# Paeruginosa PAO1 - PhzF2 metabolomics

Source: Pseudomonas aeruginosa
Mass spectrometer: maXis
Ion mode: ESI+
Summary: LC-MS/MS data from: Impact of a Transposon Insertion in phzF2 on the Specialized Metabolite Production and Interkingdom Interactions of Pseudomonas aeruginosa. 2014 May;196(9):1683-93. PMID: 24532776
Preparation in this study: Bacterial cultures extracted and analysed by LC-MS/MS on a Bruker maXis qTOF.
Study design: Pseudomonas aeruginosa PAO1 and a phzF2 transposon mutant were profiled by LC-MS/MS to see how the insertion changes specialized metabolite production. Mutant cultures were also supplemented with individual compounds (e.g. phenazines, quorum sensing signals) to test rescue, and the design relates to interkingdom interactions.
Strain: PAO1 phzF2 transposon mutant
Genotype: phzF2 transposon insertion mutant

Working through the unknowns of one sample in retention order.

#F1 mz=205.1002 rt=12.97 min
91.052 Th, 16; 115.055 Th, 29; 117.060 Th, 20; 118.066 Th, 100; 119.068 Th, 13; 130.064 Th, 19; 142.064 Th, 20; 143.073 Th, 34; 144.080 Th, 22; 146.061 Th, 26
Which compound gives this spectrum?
[M+H]+ of C11H12N2O2; best candidate, uncertain: Tryptophan, NC(Cc1c[nH]c2ccccc12)C(=O)O. Class: Indoles and derivatives.
Chance of each structure for C11H12N2O2 [M+H]+: 69% Tryptophan, NC(Cc1c[nH]c2ccccc12)C(=O)O | 31% none of these

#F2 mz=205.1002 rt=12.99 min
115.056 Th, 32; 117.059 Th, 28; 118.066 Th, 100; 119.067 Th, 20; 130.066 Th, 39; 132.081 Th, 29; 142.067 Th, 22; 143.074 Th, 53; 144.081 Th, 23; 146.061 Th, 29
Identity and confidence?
Neutral losses: C2H5NO2 to 130.066. Likely formula C11H12N2O2 ([M+H]+, ion C11H13N2O2+). Class: Indoles and derivatives.
Chance of each structure for C11H12N2O2 [M+H]+: 15% Tryptophan, NC(Cc1c[nH]c2ccccc12)C(=O)O | 85% none of these

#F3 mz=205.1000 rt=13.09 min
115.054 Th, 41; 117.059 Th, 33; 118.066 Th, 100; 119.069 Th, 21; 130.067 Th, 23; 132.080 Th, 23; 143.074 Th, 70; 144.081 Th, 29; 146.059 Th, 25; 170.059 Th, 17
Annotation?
Neutral losses: C2H5NO2 to 130.067. [M+H]+ of C11H12N2O2; best candidate, uncertain: Tryptophan, NC(Cc1c[nH]c2ccccc12)C(=O)O.
Chance of each structure for C11H12N2O2 [M+H]+: 50% Tryptophan, NC(Cc1c[nH]c2ccccc12)C(=O)O | 50% none of these

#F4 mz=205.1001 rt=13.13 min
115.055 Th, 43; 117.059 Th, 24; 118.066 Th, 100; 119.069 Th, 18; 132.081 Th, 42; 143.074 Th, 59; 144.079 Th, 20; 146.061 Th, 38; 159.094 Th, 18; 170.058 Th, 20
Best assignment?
Neutral losses: CH2O2 to 159.094. Likely formula C11H12N2O2 ([M+H]+, ion C11H13N2O2+). Class: Indoles and derivatives.
Chance of each structure for C11H12N2O2 [M+H]+: 15% Tryptophan, NC(Cc1c[nH]c2ccccc12)C(=O)O | 85% none of these

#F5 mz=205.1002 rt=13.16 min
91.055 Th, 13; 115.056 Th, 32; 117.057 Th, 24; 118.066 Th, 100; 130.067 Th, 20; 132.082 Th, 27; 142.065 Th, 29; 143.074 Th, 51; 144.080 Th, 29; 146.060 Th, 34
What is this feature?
Neutral losses: C2H5NO2 to 130.067. Likely formula C11H12N2O2 ([M+H]+, ion C11H13N2O2+). Class: Indoles and derivatives.
Chance of each structure for C11H12N2O2 [M+H]+: 15% Tryptophan, NC(Cc1c[nH]c2ccccc12)C(=O)O | 85% none of these

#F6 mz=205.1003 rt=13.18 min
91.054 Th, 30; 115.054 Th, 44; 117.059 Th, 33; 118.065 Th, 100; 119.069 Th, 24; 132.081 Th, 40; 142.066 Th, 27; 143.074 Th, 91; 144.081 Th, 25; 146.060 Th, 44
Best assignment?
[M+H]+ of C11H12N2O2; best candidate, uncertain: Tryptophan, NC(Cc1c[nH]c2ccccc12)C(=O)O. Class: Indoles and derivatives.
Chance of each structure for C11H12N2O2 [M+H]+: 70% Tryptophan, NC(Cc1c[nH]c2ccccc12)C(=O)O | 30% none of these

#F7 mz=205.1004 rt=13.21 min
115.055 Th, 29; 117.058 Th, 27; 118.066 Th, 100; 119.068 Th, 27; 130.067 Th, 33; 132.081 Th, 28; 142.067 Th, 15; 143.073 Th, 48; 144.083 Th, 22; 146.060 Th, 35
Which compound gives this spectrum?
Neutral losses: C2H5NO2 to 130.067. Likely formula C11H12N2O2 ([M+H]+, ion C11H13N2O2+). Class: Indoles and derivatives.
Chance of each structure for C11H12N2O2 [M+H]+: 15% Tryptophan, NC(Cc1c[nH]c2ccccc12)C(=O)O | 85% none of these

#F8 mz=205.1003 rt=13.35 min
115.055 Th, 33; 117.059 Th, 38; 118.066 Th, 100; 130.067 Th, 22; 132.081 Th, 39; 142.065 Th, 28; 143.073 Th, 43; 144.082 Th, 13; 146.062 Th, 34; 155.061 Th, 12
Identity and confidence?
Neutral losses: C2H5NO2 to 130.067. Likely Tryptophan, NC(Cc1c[nH]c2ccccc12)C(=O)O (C11H12N2O2, [M+H]+). Class: Indoles and derivatives.
Chance of each structure for C11H12N2O2 [M+H]+: 71% Tryptophan, NC(Cc1c[nH]c2ccccc12)C(=O)O | 29% none of these

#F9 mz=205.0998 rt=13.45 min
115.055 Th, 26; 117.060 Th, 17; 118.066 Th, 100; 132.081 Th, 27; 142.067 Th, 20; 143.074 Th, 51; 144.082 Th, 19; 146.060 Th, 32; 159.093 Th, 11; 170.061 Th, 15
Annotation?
Neutral losses: H2O + NH3 to 170.061, CH2O2 to 159.093. Likely Tryptophan, NC(Cc1c[nH]c2ccccc12)C(=O)O (C11H12N2O2, [M+H]+). Class: Indoles and derivatives.
Chance of each structure for C11H12N2O2 [M+H]+: 71% Tryptophan, NC(Cc1c[nH]c2ccccc12)C(=O)O | 29% none of these

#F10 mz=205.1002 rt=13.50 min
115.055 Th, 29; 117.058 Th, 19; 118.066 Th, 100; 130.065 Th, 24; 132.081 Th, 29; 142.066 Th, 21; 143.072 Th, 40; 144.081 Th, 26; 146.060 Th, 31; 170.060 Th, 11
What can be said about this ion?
Likely formula C11H12N2O2 ([M+H]+, ion C11H13N2O2+). Class: Indoles and derivatives.
Chance of each structure for C11H12N2O2 [M+H]+: 15% Tryptophan, NC(Cc1c[nH]c2ccccc12)C(=O)O | 85% none of these

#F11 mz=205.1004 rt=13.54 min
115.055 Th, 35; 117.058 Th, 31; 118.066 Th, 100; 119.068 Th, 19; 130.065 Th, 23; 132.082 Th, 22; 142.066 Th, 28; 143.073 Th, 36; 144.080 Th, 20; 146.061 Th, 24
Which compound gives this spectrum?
[M+H]+ of C11H12N2O2; best candidate, uncertain: Tryptophan, NC(Cc1c[nH]c2ccccc12)C(=O)O.
Chance of each structure for C11H12N2O2 [M+H]+: 51% Tryptophan, NC(Cc1c[nH]c2ccccc12)C(=O)O | 49% none of these

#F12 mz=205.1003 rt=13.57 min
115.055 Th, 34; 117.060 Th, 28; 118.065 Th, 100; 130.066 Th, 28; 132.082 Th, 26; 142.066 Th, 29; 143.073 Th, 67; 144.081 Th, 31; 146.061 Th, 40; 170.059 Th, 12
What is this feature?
Likely Tryptophan, NC(Cc1c[nH]c2ccccc12)C(=O)O (C11H12N2O2, [M+H]+). Class: Indoles and derivatives.
Chance of each structure for C11H12N2O2 [M+H]+: 70% Tryptophan, NC(Cc1c[nH]c2ccccc12)C(=O)O | 30% none of these

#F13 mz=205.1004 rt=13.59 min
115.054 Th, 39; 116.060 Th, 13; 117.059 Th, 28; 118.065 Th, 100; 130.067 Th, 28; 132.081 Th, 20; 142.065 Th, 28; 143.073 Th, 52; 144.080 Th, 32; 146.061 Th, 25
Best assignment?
Neutral losses: C2H5NO2 to 130.067. [M+H]+ of C11H12N2O2; best candidate, uncertain: Tryptophan, NC(Cc1c[nH]c2ccccc12)C(=O)O.
Chance of each structure for C11H12N2O2 [M+H]+: 51% Tryptophan, NC(Cc1c[nH]c2ccccc12)C(=O)O | 49% none of these

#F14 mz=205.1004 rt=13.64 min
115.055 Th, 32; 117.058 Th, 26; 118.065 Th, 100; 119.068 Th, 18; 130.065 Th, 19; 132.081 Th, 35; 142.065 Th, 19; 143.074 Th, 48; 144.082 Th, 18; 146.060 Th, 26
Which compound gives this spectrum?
Likely formula C11H12N2O2 ([M+H]+, ion C11H13N2O2+). Class: Indoles and derivatives.
Chance of each structure for C11H12N2O2 [M+H]+: 15% Tryptophan, NC(Cc1c[nH]c2ccccc12)C(=O)O | 85% none of these

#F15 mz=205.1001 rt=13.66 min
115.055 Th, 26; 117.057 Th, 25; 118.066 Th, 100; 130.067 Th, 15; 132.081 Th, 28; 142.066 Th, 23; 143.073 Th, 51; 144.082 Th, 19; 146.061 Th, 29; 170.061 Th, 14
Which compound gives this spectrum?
Neutral losses: H2O + NH3 to 170.061, C2H5NO2 to 130.067. Likely formula C11H12N2O2 ([M+H]+, ion C11H13N2O2+). Class: Indoles and derivatives.
Chance of each structure for C11H12N2O2 [M+H]+: 15% Tryptophan, NC(Cc1c[nH]c2ccccc12)C(=O)O | 85% none of these

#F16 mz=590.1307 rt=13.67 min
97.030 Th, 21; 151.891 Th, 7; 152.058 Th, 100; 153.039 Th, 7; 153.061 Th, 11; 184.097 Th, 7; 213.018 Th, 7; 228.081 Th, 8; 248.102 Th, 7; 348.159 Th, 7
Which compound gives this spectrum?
[M+H]+ of C19H24N7O13P; a weak lead is Nc1nc2c(ncn2C2OC(COP(=O)(O)OCC3OC(n4ccc(=O)[nH]c4=O)C(O)C3O)C(O)C2O)c(=O)[nH]1 or something close to it. Class: Purine nucleotides. A better scan would help confirm this.
Chance of each structure for C19H24N7O13P [M+H]+: 9% Nc1nc2c(ncn2C2OC(CO)C(OP(=O)(O)OCC3OC(n4ccc(=O)[nH]c4=O)C(O)C3O)C2O)c(=O)[nH]1 | 6% N=c1nc(O)c2ncn(C3OC(COP(=O)(O)OC4C(O)C(CO)OC4n4ccc(O)nc4=O)C(O)C3O)c2[nH]1 | 4% Nc1nc2c(ncn2C2OC(COP(=O)(O)OC3C(CO)OC(n4ccc(=O)[nH]c4=O)C3O)C(O)C2O)c(=O)[nH]1 | 3% Nc1nc2c(ncn2C2OC(COP(=O)(O)OCC3OC(n4ccc(=O)[nH]c4=O)C(O)C3O)C(O)C2O)c(=O)[nH]1 | 78% none of these

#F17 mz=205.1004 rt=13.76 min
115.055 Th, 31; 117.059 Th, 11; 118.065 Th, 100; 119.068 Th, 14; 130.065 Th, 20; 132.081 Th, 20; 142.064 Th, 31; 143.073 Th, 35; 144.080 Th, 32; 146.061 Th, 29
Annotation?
Likely formula C11H12N2O2 ([M+H]+, ion C11H13N2O2+). Class: Indoles and derivatives.
Chance of each structure for C11H12N2O2 [M+H]+: 15% Tryptophan, NC(Cc1c[nH]c2ccccc12)C(=O)O | 85% none of these

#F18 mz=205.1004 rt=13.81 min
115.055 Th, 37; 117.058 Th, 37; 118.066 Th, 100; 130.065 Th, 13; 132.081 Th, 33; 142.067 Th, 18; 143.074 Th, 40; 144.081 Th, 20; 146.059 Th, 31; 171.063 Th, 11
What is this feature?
[M+H]+ of C11H12N2O2; best candidate, uncertain: Tryptophan, NC(Cc1c[nH]c2ccccc12)C(=O)O.
Chance of each structure for C11H12N2O2 [M+H]+: 51% Tryptophan, NC(Cc1c[nH]c2ccccc12)C(=O)O | 49% none of these

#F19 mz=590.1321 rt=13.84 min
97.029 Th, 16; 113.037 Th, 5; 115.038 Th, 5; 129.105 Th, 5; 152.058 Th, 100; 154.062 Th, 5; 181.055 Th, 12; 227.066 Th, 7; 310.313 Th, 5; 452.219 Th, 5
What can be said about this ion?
[M+H]+ of C19H24N7O13P; a weak lead is Nc1nc2c(ncn2C2OC(COP(=O)(O)OCC3OC(n4ccc(=O)[nH]c4=O)C(O)C3O)C(O)C2O)c(=O)[nH]1 or something close to it. Class: Purine nucleotides.
Chance of each structure for C19H24N7O13P [M+H]+: 10% Nc1nc2c(ncn2C2OC(CO)C(OP(=O)(O)OCC3OC(n4ccc(=O)[nH]c4=O)C(O)C3O)C2O)c(=O)[nH]1 | 6% N=c1nc(O)c2ncn(C3OC(COP(=O)(O)OC4C(O)C(CO)OC4n4ccc(O)nc4=O)C(O)C3O)c2[nH]1 | 5% Nc1nc2c(ncn2C2OC(COP(=O)(O)OC3C(CO)OC(n4ccc(=O)[nH]c4=O)C3O)C(O)C2O)c(=O)[nH]1 | 4% Nc1nc2c(ncn2C2OC(COP(=O)(O)OCC3OC(n4ccc(=O)[nH]c4=O)C(O)C3O)C(O)C2O)c(=O)[nH]1 | 75% none of these

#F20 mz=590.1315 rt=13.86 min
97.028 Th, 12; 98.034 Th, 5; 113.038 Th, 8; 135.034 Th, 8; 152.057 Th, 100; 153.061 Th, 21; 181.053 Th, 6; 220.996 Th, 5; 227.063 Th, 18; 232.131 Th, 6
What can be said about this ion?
[M+H]+ of C19H24N7O13P; a weak lead is Nc1nc2c(ncn2C2OC(COP(=O)(O)OCC3OC(n4ccc(=O)[nH]c4=O)C(O)C3O)C(O)C2O)c(=O)[nH]1 or something close to it. Class: Purine nucleotides.
Chance of each structure for C19H24N7O13P [M+H]+: 10% Nc1nc2c(ncn2C2OC(CO)C(OP(=O)(O)OCC3OC(n4ccc(=O)[nH]c4=O)C(O)C3O)C2O)c(=O)[nH]1 | 6% N=c1nc(O)c2ncn(C3OC(COP(=O)(O)OC4C(O)C(CO)OC4n4ccc(O)nc4=O)C(O)C3O)c2[nH]1 | 5% Nc1nc2c(ncn2C2OC(COP(=O)(O)OC3C(CO)OC(n4ccc(=O)[nH]c4=O)C3O)C(O)C2O)c(=O)[nH]1 | 4% Nc1nc2c(ncn2C2OC(COP(=O)(O)OCC3OC(n4ccc(=O)[nH]c4=O)C(O)C3O)C(O)C2O)c(=O)[nH]1 | 75% none of these

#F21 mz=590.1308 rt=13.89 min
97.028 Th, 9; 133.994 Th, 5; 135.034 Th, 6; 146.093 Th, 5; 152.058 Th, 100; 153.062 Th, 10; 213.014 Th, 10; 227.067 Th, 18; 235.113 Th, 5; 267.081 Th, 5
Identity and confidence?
[M+H]+ of C19H24N7O13P; a weak lead is Nc1nc2c(ncn2C2OC(COP(=O)(O)OCC3OC(n4ccc(=O)[nH]c4=O)C(O)C3O)C(O)C2O)c(=O)[nH]1 or something close to it. Class: Purine nucleotides.
Chance of each structure for C19H24N7O13P [M+H]+: 10% Nc1nc2c(ncn2C2OC(CO)C(OP(=O)(O)OCC3OC(n4ccc(=O)[nH]c4=O)C(O)C3O)C2O)c(=O)[nH]1 | 6% N=c1nc(O)c2ncn(C3OC(COP(=O)(O)OC4C(O)C(CO)OC4n4ccc(O)nc4=O)C(O)C3O)c2[nH]1 | 5% Nc1nc2c(ncn2C2OC(COP(=O)(O)OC3C(CO)OC(n4ccc(=O)[nH]c4=O)C3O)C(O)C2O)c(=O)[nH]1 | 4% Nc1nc2c(ncn2C2OC(COP(=O)(O)OCC3OC(n4ccc(=O)[nH]c4=O)C(O)C3O)C(O)C2O)c(=O)[nH]1 | 75% none of these

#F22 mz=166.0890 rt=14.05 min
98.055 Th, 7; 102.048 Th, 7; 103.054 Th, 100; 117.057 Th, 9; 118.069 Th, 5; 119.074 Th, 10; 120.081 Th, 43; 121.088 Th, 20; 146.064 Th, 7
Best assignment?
Ion formula probably C9H12NO2+. A better scan would help confirm this.
Chance of each structure for C9H11NO2 [M+H]+: 43% Phenylalanine, NC(Cc1ccccc1)C(=O)O | 57% none of these

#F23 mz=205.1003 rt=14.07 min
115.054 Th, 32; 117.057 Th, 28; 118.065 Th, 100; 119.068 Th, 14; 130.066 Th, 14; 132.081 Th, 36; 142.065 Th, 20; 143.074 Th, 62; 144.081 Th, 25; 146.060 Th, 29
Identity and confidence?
[M+H]+ of C11H12N2O2; best candidate, uncertain: Tryptophan, NC(Cc1c[nH]c2ccccc12)C(=O)O.
Chance of each structure for C11H12N2O2 [M+H]+: 51% Tryptophan, NC(Cc1c[nH]c2ccccc12)C(=O)O | 49% none of these

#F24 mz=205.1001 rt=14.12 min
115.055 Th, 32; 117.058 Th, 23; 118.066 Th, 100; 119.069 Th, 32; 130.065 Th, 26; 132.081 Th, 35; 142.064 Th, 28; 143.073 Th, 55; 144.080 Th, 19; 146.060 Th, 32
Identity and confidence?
Likely Tryptophan, NC(Cc1c[nH]c2ccccc12)C(=O)O (C11H12N2O2, [M+H]+). Class: Indoles and derivatives.
Chance of each structure for C11H12N2O2 [M+H]+: 70% Tryptophan, NC(Cc1c[nH]c2ccccc12)C(=O)O | 30% none of these

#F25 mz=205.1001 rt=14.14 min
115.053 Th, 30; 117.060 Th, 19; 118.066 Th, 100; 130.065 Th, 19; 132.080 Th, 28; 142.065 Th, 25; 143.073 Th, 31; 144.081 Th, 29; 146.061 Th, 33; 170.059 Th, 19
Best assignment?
Likely formula C11H12N2O2 ([M+H]+, ion C11H13N2O2+). Class: Indoles and derivatives.
Chance of each structure for C11H12N2O2 [M+H]+: 15% Tryptophan, NC(Cc1c[nH]c2ccccc12)C(=O)O | 85% none of these

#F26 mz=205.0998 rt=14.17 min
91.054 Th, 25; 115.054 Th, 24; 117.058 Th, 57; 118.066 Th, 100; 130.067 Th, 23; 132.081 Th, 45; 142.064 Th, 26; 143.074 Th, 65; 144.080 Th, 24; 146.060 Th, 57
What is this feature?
Neutral losses: C2H5NO2 to 130.067. Likely formula C11H12N2O2 ([M+H]+, ion C11H13N2O2+). Class: Indoles and derivatives.
Chance of each structure for C11H12N2O2 [M+H]+: 15% Tryptophan, NC(Cc1c[nH]c2ccccc12)C(=O)O | 85% none of these

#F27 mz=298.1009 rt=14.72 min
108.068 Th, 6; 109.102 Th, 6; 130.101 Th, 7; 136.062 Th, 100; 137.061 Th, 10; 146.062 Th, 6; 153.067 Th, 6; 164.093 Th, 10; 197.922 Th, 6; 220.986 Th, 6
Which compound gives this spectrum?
Likely formula C11H15N5O3S ([M+H]+, ion C11H16N5O3S+).
Chance of each structure for C11H15N5O3S [M+H]+: 7% 5'-methylthioadenosine, CSCC1OC(n2cnc3c(N)ncnc32)C(O)C1O | 3% CSC1C(O)C(CO)OC1n1cnc2c(N)ncnc21 | 90% none of these

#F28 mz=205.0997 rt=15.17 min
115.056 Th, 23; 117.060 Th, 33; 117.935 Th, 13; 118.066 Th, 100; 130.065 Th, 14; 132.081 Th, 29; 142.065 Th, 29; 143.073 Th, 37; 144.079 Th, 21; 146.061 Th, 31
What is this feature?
Likely formula C11H12N2O2 ([M+H]+, ion C11H13N2O2+). Class: Indoles and derivatives.
Chance of each structure for C11H12N2O2 [M+H]+: 15% Tryptophan, NC(Cc1c[nH]c2ccccc12)C(=O)O | 85% none of these

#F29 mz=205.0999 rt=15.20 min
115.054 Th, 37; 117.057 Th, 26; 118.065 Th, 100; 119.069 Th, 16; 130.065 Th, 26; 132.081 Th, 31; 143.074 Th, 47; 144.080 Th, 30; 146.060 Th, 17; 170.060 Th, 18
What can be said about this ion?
[M+H]+ of C11H12N2O2; best candidate, uncertain: Tryptophan, NC(Cc1c[nH]c2ccccc12)C(=O)O.
Chance of each structure for C11H12N2O2 [M+H]+: 50% Tryptophan, NC(Cc1c[nH]c2ccccc12)C(=O)O | 50% none of these

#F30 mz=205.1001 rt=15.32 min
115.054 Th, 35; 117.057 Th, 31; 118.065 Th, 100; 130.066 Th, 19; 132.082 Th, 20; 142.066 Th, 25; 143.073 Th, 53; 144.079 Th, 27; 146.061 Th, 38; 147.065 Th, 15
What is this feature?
Neutral losses: C2H5NO2 to 130.066. Likely formula C11H12N2O2 ([M+H]+, ion C11H13N2O2+). Class: Indoles and derivatives.
Chance of each structure for C11H12N2O2 [M+H]+: 16% Tryptophan, NC(Cc1c[nH]c2ccccc12)C(=O)O | 84% none of these

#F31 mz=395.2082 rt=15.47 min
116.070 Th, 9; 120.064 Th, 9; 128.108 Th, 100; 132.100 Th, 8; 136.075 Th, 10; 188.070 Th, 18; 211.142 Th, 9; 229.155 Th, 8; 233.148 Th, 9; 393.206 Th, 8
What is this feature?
Formula: undetermined. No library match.

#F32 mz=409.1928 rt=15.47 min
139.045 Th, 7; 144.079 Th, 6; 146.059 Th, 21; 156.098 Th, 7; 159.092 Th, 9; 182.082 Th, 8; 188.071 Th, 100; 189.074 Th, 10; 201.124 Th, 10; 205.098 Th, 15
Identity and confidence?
Formula: undetermined. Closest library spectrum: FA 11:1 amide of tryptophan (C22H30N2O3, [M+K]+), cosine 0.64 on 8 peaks; too weak to name it.

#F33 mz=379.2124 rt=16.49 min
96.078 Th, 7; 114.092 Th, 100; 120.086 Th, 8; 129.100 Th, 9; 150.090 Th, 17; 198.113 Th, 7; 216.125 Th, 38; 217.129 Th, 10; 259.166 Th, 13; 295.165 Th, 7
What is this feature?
Ion formula probably C16H31N2O8+. A better scan would help confirm this.

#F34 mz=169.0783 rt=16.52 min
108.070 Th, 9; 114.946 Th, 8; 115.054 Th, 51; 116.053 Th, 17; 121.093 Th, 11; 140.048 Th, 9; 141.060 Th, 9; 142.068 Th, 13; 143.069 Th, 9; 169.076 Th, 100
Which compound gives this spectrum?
[M+H]+ of C11H8N2; a weak lead is Norharman, c1ccc2c(c1)[nH]c1cnccc12 or something close to it.
